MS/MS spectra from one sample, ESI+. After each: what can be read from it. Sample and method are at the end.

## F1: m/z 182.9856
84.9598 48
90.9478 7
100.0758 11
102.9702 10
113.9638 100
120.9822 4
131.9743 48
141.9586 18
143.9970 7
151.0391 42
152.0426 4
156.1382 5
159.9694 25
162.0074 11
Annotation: Reads as inorganic or metal-containing ion. Observed at 3.5 min.

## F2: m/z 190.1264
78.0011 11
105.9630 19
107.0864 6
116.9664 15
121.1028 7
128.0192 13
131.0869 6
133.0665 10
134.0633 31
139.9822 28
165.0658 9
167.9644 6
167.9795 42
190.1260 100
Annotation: Composition C9H20NOS+; not identified further. A better scan would help confirm this. Observed at 3.4 min.

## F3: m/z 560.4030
87.0446 3
89.0598 100 C4H9O2+
90.0636 3
133.0860 24 C6H13O3+
140.0688 4
177.1123 43 C8H17O4+
235.1577 7
Annotation: Ion C26H58NO11+, likely [M+NH4]+ of C26H54O11; structure open. Observed at 3.4 min.
Possible structures for C26H54O11 [M+NH4]+ (probability): CC(CO)OCC(C)OCC(C)OCC(C)OCC(C)OCC(C)OCCOCCOCCOCCO (in silico) 0.12; CC(O)COC(C)COC(C)COC(C)COC(C)COC(C)COCCOCCOCCOCCO (in silico) 0.04; other 0.84

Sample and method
Species: Zea mays with Bacillus subtilis
Acquired on: Q-Exactive
Preparation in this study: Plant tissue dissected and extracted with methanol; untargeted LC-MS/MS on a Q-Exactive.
Treatment: Bacillus subtilis inoculation
Material: corn plant tissue
Extract: methanol
Data set: Corn-Bacillus Interaction V
